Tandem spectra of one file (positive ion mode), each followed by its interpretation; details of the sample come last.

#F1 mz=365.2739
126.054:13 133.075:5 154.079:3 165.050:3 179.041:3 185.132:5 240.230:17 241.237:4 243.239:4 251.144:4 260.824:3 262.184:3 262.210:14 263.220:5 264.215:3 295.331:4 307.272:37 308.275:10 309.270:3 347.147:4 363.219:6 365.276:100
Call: [M+Na]+ of C19H38N2O3: Lauramidopropyl betaine, CCCCCCCCCCCC(=O)NCCC[N+](C)(C)CC(=O)[O-], or an isomer much like it. This scan alone may not settle the call. Estimated probability 0.93. Eluted at 4.6 min.
Chance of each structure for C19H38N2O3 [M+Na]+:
- Lauramidopropyl betaine, CCCCCCCCCCCC(=O)NCCC[N+](C)(C)CC(=O)[O-] 0.93
- not listed 0.07
Peaks:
- 365.276 = precursor
- 240.230 = C15H30NO+
- 185.132 = C14H17+
- 165.050 = C7H10NaO3+

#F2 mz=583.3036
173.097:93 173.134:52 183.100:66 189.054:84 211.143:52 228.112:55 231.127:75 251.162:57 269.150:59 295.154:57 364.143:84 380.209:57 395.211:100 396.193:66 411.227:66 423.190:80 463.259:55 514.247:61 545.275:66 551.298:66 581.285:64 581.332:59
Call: Best ion formula, uncertain: C28H48NaO11+. Eluted at 5.0 min.
Peaks:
- 463.259 = C22H39O10+
- 423.190 = C18H31O11+
- 411.227 = C18H35O10+
- 395.211 = C21H31O7+
- 269.150 = C16H22NaO2+
- 173.134 = C13H17+
- 173.097 = C12H13O+

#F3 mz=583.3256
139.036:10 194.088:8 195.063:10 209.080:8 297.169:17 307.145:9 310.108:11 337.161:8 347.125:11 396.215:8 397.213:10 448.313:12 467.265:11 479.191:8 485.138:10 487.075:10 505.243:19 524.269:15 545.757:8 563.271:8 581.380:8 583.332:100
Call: Best ion formula, uncertain: C25H52NaO13+. This ion alone may not settle the call. Eluted at 3.1 min.

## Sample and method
Source: Homo sapiens
Mass spectrometer: maXis
Time: Week 3
Method: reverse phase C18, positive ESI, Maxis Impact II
Material: skin swab, lower back
Clinical group: healthy
Study: Lululemon clothes study
Repository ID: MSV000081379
